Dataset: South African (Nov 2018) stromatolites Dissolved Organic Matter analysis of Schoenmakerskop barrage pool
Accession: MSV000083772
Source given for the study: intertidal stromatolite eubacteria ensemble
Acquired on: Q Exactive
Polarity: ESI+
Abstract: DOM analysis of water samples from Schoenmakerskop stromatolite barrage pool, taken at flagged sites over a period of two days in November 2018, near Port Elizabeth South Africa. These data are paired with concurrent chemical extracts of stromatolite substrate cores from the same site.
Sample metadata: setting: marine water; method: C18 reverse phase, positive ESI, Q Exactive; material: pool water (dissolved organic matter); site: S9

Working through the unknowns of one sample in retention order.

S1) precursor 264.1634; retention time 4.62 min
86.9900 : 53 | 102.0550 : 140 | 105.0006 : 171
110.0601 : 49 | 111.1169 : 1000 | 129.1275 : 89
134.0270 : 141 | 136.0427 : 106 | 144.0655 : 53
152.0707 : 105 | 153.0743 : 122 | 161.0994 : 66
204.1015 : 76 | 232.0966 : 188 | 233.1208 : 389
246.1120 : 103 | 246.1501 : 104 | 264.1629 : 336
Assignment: C12H26NO3S+; most likely C12H25NO3S as [M+H]+. No structure assigned. Likely class: Carboxylic acids and derivatives.
Fragment ions: m/z 86.9900 C3H3OS+ | m/z 102.0550 C4H8NO2+ | m/z 105.0006 C3H5O2S+ | m/z 110.0601 C6H8NO+ | m/z 111.1169 C8H15+ | m/z 129.1275 C8H17O+ | m/z 134.0270 C4H8NO2S+ | m/z 136.0427 C4H10NO2S+ | m/z 144.0655 C6H10NO3+ | m/z 161.0994 C8H17OS+ | m/z 233.1208 C11H21O3S+ (CH5N lost) | m/z 264.1629 C12H26NO3S+ precursor

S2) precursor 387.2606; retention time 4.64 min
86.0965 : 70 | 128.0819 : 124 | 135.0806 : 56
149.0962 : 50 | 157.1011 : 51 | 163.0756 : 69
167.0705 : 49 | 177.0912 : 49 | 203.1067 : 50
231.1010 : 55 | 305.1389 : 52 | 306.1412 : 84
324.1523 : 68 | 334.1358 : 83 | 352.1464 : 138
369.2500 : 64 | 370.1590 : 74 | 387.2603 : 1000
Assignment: Best ion formula, uncertain: C18H35N4O5+. The call may need more than this one scan.
Fragment ions: m/z 86.0965 C5H12N+ | m/z 128.0819 C5H10N3O+ | m/z 135.0806 C9H11O+ | m/z 149.0962 C10H13O+ | m/z 157.1011 C12H13+ | m/z 163.0756 C10H11O2+ | m/z 167.0705 C9H11O3+ | m/z 177.0912 C11H13O2+ | m/z 203.1067 C13H15O2+ | m/z 369.2500 C18H33N4O4+ (H2O lost) | m/z 387.2603 C18H35N4O5+ precursor

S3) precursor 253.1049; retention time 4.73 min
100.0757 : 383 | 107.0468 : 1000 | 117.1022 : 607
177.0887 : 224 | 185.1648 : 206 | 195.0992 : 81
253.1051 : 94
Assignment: Best ion formula, uncertain: C11H18NaO5+.
Fragment ions: m/z 107.0468 C5H8NaO+ | m/z 177.0887 C9H14NaO2+ (C2H4O3 lost) | m/z 195.0992 C9H16NaO3+ (C2H2O2 lost) | m/z 253.1051 C11H18NaO5+ precursor

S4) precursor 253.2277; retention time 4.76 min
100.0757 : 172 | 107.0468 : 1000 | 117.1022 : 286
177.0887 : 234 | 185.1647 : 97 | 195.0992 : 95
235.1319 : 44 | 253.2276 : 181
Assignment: Best ion formula, uncertain: C15H29N2O+. The call may need more than this one scan. Much of the strong signal is not assigned to this ion.

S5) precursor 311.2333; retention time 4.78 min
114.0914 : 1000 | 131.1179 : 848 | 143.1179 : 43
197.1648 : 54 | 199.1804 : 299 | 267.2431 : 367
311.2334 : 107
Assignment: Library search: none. Ranked ion formulas (unconfirmed): C17H31N2O3+, score 0.53. If C17H31N2O3+: peaks explained: 267.2431 C16H31N2O+, 199.1804 C11H23N2O+, 197.1648 C11H21N2O+, 143.1179 C7H15N2O+, 131.1179 C6H15N2O+, 114.0914 C6H12NO+. Losses from the precursor: CO2 to 267.2431.

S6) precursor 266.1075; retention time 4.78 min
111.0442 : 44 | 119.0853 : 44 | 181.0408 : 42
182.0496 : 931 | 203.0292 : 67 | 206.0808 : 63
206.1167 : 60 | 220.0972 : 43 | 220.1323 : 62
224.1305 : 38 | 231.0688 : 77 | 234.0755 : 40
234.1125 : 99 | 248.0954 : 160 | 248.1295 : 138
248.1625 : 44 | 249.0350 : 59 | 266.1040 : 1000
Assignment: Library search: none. Formula: undetermined.

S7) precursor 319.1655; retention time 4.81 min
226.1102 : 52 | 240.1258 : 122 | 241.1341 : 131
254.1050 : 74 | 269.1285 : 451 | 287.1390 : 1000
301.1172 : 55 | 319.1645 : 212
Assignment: Best ion formula, uncertain: C17H23N2O4+.
Fragment ions: m/z 240.1258 C15H16N2O+• | m/z 241.1341 C15H17N2O+ (C2H6O3 lost) | m/z 269.1285 C16H17N2O2+ (CH6O2 lost) | m/z 287.1390 C16H19N2O3+ (CH4O lost) | m/z 319.1645 C17H23N2O4+ precursor

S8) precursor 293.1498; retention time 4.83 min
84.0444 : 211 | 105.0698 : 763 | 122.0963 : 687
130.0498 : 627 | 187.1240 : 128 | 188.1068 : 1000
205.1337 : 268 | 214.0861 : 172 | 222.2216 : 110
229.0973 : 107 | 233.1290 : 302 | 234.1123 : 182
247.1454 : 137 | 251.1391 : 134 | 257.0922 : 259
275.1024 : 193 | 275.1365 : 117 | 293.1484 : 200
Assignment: [M+H]+ of C15H20N2O4; best candidate, uncertain: 2-acetamido-5-oxo-5-(2-phenylethylamino)pentanoic acid, CC(=O)NC(CCC(=O)NCCc1ccccc1)C(=O)O. Likely class: Carboxylic acids and derivatives.
Chance of each structure for C15H20N2O4 [M+H]+: 2-acetamido-5-oxo-5-(2-phenylethylamino)pentanoic acid, CC(=O)NC(CCC(=O)NCCc1ccccc1)C(=O)O: 69% | not listed: 31%
Fragment ions: m/z 84.0444 C4H6NO+ | m/z 105.0698 C8H9+ | m/z 122.0963 C8H12N+ | m/z 130.0498 C5H8NO3+ | m/z 188.1068 C12H14NO+ | m/z 205.1337 C12H17N2O+ (C3H4O3 lost) | m/z 214.0861 C13H12NO2+ (C2H9NO2 lost) | m/z 229.0973 C13H13N2O2+ (C2H8O2 lost) | m/z 233.1290 C13H17N2O2+ (C2H4O2 lost) | m/z 234.1123 C13H16NO3+ (C2H5NO lost) | m/z 251.1391 C13H19N2O3+ (C2H2O lost) | m/z 293.1484 C15H21N2O4+ precursor
